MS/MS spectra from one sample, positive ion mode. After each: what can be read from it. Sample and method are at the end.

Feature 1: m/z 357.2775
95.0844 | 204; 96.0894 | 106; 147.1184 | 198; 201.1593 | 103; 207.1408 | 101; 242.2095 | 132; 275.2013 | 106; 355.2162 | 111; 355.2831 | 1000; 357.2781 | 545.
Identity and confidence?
Composition C24H37O2+; not identified further. This scan alone may not settle the call. Much of the strong signal is not assigned to this ion. Eluted at 712 s.

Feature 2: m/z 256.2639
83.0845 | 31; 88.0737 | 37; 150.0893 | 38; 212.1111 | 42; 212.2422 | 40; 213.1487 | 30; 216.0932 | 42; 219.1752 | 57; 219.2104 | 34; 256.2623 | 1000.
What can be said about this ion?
Composition C16H34NO+; not identified further. This scan alone may not settle the call. Eluted at 721 s.

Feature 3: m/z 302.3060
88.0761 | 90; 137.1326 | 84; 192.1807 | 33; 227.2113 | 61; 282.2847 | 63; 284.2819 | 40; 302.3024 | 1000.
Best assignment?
Ion formula probably C18H40NO2+. Eluted at 730 s.

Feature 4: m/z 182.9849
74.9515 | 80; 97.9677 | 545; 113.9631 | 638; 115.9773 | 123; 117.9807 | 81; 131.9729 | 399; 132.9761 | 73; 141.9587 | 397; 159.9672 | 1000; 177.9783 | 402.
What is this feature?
Likely inorganic or metal-containing ion. Eluted at 757 s.

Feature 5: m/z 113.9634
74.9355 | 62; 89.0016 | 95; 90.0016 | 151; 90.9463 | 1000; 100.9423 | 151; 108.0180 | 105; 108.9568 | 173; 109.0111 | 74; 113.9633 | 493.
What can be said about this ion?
Likely inorganic or metal-containing ion. Eluted at 758 s.

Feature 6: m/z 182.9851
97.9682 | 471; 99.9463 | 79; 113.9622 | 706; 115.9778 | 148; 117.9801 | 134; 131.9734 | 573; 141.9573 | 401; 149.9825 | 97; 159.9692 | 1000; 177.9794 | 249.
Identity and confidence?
Likely inorganic or metal-containing ion. Eluted at 758 s.

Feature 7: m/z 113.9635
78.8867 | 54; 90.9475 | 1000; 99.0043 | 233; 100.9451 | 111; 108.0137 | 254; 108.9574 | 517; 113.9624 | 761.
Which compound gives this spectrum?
Likely inorganic or metal-containing ion. Eluted at 759 s.

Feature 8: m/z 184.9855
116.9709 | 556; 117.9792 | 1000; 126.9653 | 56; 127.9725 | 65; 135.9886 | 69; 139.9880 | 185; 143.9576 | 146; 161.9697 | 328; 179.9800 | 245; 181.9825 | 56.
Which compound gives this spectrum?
Likely inorganic or metal-containing ion. Eluted at 759 s.

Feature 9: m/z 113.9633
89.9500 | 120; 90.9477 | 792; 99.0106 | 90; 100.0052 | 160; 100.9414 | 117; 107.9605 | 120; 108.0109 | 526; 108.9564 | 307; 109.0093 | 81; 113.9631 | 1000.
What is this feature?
Likely inorganic or metal-containing ion. Eluted at 760 s.

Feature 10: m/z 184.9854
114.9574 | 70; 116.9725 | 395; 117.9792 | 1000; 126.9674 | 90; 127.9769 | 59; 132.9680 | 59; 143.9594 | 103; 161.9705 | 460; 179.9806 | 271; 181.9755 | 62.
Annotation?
Likely inorganic or metal-containing ion. Eluted at 760 s.

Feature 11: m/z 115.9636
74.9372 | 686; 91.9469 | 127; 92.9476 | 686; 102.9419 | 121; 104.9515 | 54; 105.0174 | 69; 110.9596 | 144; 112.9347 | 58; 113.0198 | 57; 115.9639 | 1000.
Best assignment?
Likely inorganic or metal-containing ion. Eluted at 761 s.

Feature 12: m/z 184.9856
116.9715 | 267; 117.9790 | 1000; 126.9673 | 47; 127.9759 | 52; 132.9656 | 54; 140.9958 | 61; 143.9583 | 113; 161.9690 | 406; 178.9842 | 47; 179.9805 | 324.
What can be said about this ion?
Likely inorganic or metal-containing ion. Eluted at 761 s.

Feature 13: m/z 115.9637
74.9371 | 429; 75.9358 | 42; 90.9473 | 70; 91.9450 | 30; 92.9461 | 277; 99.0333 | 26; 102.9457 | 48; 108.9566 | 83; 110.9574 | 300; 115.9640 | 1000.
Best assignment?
Likely inorganic or metal-containing ion. Eluted at 762 s.

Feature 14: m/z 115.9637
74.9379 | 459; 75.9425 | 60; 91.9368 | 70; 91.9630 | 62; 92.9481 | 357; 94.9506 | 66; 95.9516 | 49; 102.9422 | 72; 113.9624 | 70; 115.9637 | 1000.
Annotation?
Likely inorganic or metal-containing ion. Eluted at 764 s.

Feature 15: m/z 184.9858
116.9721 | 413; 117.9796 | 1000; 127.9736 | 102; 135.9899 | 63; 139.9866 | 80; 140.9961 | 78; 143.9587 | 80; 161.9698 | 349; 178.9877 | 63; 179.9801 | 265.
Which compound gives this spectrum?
Likely inorganic or metal-containing ion. Eluted at 765 s.

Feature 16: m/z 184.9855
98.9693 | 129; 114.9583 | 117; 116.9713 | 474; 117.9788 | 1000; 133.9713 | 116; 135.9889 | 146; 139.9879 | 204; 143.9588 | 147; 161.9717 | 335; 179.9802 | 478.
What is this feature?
Likely inorganic or metal-containing ion. Eluted at 765 s.

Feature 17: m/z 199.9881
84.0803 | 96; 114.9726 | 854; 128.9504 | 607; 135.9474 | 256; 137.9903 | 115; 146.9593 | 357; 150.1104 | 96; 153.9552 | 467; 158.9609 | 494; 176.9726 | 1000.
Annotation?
Likely inorganic or metal-containing ion. Eluted at 767 s.

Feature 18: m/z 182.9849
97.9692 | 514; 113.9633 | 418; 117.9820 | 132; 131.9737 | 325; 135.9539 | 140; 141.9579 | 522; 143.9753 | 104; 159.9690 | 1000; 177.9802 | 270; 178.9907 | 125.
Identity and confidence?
Likely inorganic or metal-containing ion. Eluted at 767 s.

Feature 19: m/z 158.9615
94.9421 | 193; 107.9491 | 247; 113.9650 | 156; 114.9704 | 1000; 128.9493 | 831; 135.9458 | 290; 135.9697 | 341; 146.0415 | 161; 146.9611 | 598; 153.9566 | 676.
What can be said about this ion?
Likely inorganic or metal-containing ion. Eluted at 768 s.

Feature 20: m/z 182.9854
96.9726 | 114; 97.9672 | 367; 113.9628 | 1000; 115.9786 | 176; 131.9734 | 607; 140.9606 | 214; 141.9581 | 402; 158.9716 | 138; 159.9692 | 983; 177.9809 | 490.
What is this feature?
Likely inorganic or metal-containing ion. Eluted at 768 s.

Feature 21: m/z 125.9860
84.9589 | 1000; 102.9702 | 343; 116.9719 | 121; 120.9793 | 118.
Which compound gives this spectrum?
Likely inorganic or metal-containing ion. Eluted at 769 s.

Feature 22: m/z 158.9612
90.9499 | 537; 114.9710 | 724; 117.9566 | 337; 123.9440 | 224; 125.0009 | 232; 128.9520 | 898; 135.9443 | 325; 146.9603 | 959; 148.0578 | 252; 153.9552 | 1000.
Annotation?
Likely inorganic or metal-containing ion. Eluted at 769 s.

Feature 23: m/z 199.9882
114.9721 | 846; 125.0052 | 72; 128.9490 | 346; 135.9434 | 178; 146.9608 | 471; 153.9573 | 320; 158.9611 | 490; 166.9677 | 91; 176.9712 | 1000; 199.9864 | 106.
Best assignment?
Likely inorganic or metal-containing ion. Eluted at 769 s.

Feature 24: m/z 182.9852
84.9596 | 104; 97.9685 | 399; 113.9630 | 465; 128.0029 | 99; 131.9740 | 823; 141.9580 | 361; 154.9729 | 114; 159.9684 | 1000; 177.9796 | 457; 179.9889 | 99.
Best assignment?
Likely inorganic or metal-containing ion. Eluted at 769 s.

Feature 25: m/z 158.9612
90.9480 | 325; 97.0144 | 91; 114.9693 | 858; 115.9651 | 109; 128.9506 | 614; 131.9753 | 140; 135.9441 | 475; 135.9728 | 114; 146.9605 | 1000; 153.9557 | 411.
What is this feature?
Likely inorganic or metal-containing ion. Eluted at 770 s.

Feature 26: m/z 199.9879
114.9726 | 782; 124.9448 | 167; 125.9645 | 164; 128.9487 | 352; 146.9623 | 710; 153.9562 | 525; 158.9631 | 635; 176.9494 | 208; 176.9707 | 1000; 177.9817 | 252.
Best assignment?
Likely inorganic or metal-containing ion. Eluted at 770 s.

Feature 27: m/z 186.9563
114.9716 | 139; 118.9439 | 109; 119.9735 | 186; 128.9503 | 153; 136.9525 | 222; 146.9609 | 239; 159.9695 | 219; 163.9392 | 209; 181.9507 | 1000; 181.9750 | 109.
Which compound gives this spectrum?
Likely inorganic or metal-containing ion. Eluted at 770 s.

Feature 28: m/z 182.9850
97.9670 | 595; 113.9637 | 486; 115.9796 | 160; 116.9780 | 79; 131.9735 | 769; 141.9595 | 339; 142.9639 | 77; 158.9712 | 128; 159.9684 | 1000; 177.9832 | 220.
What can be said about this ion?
Likely inorganic or metal-containing ion. Eluted at 770 s.

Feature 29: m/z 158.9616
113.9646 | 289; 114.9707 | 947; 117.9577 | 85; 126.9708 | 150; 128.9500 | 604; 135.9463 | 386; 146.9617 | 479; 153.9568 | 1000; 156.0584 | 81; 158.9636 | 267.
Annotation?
Likely inorganic or metal-containing ion. Eluted at 771 s.

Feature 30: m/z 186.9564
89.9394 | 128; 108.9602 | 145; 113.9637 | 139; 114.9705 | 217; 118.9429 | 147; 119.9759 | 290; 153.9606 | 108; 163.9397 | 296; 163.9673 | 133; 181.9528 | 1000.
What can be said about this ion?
Likely inorganic or metal-containing ion. Eluted at 771 s.

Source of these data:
Species: Homo sapiens
Acquired on: maXis
Run details: method: maXis QTOF LC-MS
Study: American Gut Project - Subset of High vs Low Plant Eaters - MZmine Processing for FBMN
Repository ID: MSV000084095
